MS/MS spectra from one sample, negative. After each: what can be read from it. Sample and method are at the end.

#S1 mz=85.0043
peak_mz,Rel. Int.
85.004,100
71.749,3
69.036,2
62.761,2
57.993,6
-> The ion is C2HN2O2-. A better scan would help confirm this. tR 410 s. Energy setting: 35.

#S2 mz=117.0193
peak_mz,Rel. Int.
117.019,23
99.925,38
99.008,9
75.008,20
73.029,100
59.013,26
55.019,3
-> Tentatively Succinic acid, O=C(O)CCC(=O)O (C4H6O4, [M-H]-). tR 410 s. Energy setting: 35.
Assigned peaks: 59.013 C2H3O2- loss of C2H2O2 | 73.029 C3H5O2- loss of CO2 | 75.008 C2H3O3- loss of C2H2O | 99.008 C4H3O3- loss of H2O | 117.019 precursor
Structure candidates for C4H6O4 [M-H]-, most likely first: Succinic acid, O=C(O)CCC(=O)O (63%) | something else (37%)

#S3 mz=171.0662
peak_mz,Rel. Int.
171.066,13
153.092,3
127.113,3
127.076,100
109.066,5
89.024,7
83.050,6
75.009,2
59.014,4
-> C8H11O4-; most likely C8H12O4 as [M-H]-. No structure assigned. A better scan would help confirm this. tR 410 s. Energy setting: 35.
Assigned peaks: 59.014 C2H3O2- | 83.050 C5H7O- loss of C3H4O3 | 89.024 C3H5O3- loss of C5H6O | 109.066 C7H9O- loss of CH2O3 | 127.076 C7H11O2- loss of CO2 | 171.066 precursor

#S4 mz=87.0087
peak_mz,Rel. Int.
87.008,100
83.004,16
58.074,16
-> The ion is C3H3O3-. A better scan would help confirm this. tR 410 s. Energy setting: 35.

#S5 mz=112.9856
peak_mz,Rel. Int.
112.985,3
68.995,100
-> [M-H]- of C2HF3O2, probably Trifluoroacetic acid, O=C(O)C(F)(F)F. A better scan would help confirm this. tR 411 s. Energy setting: 35.
Assigned peaks: 68.995 CF3- loss of CO2 | 112.985 precursor
Structure candidates for C2HF3O2 [M-H]-, most likely first: Trifluoroacetic acid, O=C(O)C(F)(F)F (77%) | something else (23%)

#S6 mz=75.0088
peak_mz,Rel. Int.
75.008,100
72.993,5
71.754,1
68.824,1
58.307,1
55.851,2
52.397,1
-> The ion is C2H3O3-. A better scan would help confirm this. tR 411 s. Energy setting: 35.

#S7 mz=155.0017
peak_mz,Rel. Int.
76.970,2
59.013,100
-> Tentative composition C3H7O5S-. A better scan would help confirm this. tR 411 s. Energy setting: 35.
Assigned peaks: 59.013 C2H3O2- loss of CH4O3S

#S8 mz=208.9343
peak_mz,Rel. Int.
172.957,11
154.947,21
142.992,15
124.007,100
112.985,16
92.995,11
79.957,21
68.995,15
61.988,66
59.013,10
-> Losses from the precursor: HCl to 172.957. No confident formula. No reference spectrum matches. tR 412 s. Energy setting: 35.

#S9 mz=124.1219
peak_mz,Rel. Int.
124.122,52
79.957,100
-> Likely inorganic or metal-containing ion. tR 413 s. Energy setting: 35.

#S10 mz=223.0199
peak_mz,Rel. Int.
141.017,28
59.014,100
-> Probably not a sample metabolite as such: salt cluster ion, C6H9O6Na2-. tR 414 s. Energy setting: 35.

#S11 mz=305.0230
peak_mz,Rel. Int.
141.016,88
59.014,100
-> Probably not a sample metabolite as such: salt cluster ion, C8H12O8Na3-. tR 414 s. Energy setting: 35.

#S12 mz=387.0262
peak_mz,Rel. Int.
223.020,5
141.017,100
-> Probably not a sample metabolite as such: salt cluster ion, C10H15O10Na4-. tR 414 s. Energy setting: 35.

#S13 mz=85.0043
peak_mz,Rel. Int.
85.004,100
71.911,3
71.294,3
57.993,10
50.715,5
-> The ion is C2HN2O2-. A better scan would help confirm this. tR 414 s. Energy setting: 35.

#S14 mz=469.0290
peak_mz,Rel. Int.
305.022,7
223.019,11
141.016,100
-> Probably not a sample metabolite as such: salt cluster ion, C12H18O12Na5-. tR 415 s. Energy setting: 35.

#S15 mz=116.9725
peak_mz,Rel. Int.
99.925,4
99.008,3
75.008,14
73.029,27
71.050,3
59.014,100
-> No confident formula. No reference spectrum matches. tR 416 s. Energy setting: 35.

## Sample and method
Source: Homo sapiens
Acquired on: Thermo Orbitrap Fusion Lumos Tribrid
Preparation in this study: Untargeted LC-MS on Orbitrap Fusion Lumos, HILIC and reversed-phase columns, each in positive and negative ionisation modes.
Sample: material: pre-infusion CD19 CAR-T cells; clinical group: leukemia; method: HILIC negative mode; sample source: CAR-T cells; outcome: Short term responders
Title: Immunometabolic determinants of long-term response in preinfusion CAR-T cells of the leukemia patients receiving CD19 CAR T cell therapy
